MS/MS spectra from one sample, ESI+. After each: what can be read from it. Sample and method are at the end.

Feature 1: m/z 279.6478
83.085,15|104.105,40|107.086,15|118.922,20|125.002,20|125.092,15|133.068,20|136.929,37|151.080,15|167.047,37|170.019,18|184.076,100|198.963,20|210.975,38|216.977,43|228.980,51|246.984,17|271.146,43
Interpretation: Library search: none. Formula: undetermined. RT 8.0 min.

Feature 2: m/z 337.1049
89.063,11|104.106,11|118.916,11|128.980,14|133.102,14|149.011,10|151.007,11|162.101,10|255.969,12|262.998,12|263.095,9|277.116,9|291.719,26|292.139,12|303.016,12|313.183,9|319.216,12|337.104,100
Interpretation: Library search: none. Formula: undetermined. Small ions: 133.102 C10H13+, 104.106 C5H14NO+. RT 8.1 min.

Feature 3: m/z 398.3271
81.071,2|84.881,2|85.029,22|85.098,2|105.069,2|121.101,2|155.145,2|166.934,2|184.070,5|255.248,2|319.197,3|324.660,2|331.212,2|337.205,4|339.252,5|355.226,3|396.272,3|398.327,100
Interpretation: Best ion formula, uncertain: C23H44NO4+. Likely class: Fatty Acyls. Confidence 0.80. RT 8.1 min.
Fragment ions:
398.327 precursor
339.252 C20H35O4+ loss of C3H9N
121.101 C9H13+
105.069 C8H9+
85.029 C4H5O2+
81.071 C6H9+

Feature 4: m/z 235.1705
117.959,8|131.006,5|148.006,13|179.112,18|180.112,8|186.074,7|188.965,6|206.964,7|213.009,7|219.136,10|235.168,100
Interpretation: Best ion formula, uncertain: C15H23O2+. This scan alone may not settle the call. RT 8.2 min.

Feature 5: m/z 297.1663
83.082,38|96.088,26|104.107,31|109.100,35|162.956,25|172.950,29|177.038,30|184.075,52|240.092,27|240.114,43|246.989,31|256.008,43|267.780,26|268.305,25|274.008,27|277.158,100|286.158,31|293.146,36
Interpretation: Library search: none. Formula: undetermined. Small ions: 104.107 C5H14NO+. RT 8.3 min.

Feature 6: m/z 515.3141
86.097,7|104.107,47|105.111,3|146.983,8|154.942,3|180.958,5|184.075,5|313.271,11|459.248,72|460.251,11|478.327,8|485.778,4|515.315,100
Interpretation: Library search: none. Formula: undetermined. Small ions: 104.107 C5H14NO+, 86.097 C5H12N+. RT 8.3 min.

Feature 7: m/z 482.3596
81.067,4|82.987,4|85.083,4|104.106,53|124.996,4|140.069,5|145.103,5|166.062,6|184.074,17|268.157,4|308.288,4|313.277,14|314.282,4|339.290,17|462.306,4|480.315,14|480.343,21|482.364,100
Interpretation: The ion is C24H53NO6P+. This scan alone may not settle the call. RT 8.5 min.

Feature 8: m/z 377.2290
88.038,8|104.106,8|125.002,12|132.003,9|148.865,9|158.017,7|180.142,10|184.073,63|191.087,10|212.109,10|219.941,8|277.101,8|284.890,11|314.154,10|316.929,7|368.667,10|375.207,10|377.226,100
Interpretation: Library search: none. Formula: undetermined. Small ions: 104.106 C5H14NO+, 88.038 C3H6NO2+. RT 8.6 min.

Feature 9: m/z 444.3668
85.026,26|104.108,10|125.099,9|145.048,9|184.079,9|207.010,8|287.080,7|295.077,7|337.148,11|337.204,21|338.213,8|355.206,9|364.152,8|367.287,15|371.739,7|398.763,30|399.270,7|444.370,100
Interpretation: Best ion formula, uncertain: C25H50NO5+. This scan alone may not settle the call. RT 8.6 min.

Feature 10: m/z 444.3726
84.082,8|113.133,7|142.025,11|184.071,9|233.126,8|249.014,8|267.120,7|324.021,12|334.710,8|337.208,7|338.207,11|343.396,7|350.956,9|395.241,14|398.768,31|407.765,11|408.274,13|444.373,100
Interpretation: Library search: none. Formula: undetermined. Small ions: 113.133 C8H17+, 84.082 C5H10N+. RT 8.6 min.

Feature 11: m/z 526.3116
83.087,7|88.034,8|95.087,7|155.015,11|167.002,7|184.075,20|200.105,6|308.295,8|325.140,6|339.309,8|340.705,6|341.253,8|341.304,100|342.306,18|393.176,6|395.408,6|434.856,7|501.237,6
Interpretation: Probably LPS 18:0, C24H48NO9P, as [M+H]+. Confidence 0.74. RT 8.8 min.
Fragment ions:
341.304 C21H41O3+
325.140 C13H26O7P+
308.295 C20H38NO+
200.105 C6H19NO4P+
83.087 C6H11+

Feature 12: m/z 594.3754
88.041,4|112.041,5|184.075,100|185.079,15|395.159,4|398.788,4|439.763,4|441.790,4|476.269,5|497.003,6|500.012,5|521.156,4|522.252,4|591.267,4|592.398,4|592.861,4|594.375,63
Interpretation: Probably PC 21:1;O, C29H56NO9P, as [M+H]+. Confidence 0.74. RT 8.8 min.
Fragment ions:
594.375 precursor
112.041 C5H6NO2+

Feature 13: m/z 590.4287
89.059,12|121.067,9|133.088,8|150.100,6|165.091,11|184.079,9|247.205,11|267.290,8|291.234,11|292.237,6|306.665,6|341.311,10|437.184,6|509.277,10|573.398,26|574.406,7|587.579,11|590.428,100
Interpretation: Best ion formula, uncertain: C31H60NO9+. RT 9.0 min.

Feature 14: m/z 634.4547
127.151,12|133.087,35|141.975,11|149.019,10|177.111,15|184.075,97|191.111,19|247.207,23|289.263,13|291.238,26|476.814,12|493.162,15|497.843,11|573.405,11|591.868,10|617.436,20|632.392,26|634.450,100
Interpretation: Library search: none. Formula: undetermined. Small ions: 133.087 C6H13O3+. RT 9.0 min.

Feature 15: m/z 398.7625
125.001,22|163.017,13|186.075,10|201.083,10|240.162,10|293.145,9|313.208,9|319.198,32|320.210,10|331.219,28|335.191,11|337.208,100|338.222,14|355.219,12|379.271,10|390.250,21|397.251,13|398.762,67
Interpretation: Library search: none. Formula: undetermined. RT 9.3 min.

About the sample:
Sample origin: Mus musculus
MS platform: Bruker impact HD (Q-TOF)
Preparation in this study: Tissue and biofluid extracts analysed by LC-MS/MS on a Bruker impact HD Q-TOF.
Material: fetal liver
Treatment: saline (vehicle control)
Time: embryonic day 17.5
Project: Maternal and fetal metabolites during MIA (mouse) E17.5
